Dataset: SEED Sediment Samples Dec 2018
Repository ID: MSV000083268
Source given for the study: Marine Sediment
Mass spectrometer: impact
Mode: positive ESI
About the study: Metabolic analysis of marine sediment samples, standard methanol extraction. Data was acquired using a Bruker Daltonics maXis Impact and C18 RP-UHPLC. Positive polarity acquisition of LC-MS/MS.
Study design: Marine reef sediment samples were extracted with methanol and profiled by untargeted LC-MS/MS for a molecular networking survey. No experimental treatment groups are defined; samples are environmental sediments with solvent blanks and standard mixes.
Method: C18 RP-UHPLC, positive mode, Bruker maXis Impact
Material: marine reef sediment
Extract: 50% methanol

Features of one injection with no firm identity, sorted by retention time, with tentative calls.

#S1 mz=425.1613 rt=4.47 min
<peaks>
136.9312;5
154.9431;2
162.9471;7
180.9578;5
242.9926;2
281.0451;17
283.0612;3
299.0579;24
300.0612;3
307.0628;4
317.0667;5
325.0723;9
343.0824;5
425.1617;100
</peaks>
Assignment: Reads as metal adduct ion.

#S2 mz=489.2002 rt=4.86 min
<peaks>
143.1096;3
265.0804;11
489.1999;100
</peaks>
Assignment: Best ion formula, uncertain: C26H30N2NaO6+. A better scan would help confirm this.

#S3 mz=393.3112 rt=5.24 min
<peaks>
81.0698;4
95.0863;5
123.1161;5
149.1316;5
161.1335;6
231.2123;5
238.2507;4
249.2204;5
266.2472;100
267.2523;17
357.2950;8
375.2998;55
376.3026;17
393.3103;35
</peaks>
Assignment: Precursor loses H2O to 375.2998. By mass alone: 123.1161 C9H15+. Formula candidates: C23H41N2O3+, score 0.95. The first would be C23H40N2O3 as [M+H]+. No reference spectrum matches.

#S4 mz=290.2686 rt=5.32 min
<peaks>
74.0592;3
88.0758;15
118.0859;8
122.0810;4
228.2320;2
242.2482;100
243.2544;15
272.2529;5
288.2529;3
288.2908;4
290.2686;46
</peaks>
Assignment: C16H36NO3+; most likely C16H35NO3 as [M+H]+. No structure assigned.
Candidates for C16H35NO3 [M+H]+, with the chance of each: N,N-bis(2-hydroxyethyl)dodecan-1-amine oxide, CCCCCCCCCCCC[N+]([O-])(CCO)CCO, p=46%; other, p=54%

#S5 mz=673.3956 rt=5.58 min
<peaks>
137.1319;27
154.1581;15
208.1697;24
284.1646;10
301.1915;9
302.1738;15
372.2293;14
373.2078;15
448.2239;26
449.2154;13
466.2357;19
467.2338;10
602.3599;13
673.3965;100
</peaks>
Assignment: Best ion formula, uncertain: C39H53N4O6+.

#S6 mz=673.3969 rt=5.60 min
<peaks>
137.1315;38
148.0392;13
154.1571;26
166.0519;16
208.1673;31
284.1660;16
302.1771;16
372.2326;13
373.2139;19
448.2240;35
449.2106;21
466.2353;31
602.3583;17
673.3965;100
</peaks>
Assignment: Fragment formulas: 602.3583 C36H48N3O5+, 148.0392 C8H6NO2+, 137.1315 C10H17+. Best ion formula, uncertain: C39H53N4O6+.

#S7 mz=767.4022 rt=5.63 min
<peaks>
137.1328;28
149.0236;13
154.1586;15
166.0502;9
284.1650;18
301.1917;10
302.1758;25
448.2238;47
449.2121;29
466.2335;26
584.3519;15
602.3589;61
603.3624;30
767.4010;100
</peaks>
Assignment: Main product ions: 602.3589 C36H48N3O5+, 466.2335 C26H32N3O5+, 449.2121 C31H29O3+, 302.1758 C18H24NO3+, 284.1650 C18H22NO2+, 137.1328 C10H17+. C44H55N4O8+; most likely C44H54N4O8 as [M+H]+. No structure assigned.

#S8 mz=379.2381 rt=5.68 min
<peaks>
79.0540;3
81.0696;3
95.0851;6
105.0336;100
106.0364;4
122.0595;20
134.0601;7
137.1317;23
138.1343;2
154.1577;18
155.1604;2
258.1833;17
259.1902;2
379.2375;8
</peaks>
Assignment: [M+H]+ of C24H30N2O2; best candidate, uncertain: N-[(5-benzamido-1,3,3-trimethylcyclohexyl)methyl]benzamide, CC1(C)CC(NC(=O)c2ccccc2)CC(C)(CNC(=O)c2ccccc2)C1.
Candidates for C24H30N2O2 [M+H]+, with the chance of each: N-[(5-benzamido-1,3,3-trimethylcyclohexyl)methyl]benzamide, CC1(C)CC(NC(=O)c2ccccc2)CC(C)(CNC(=O)c2ccccc2)C1, p=65%; N-[4-(2-benzamidopropan-2-yl)-1-methylcyclohexyl]benzamide, CC1(NC(=O)c2ccccc2)CCC(C(C)(C)NC(=O)c2ccccc2)CC1, p=4%; other, p=31%
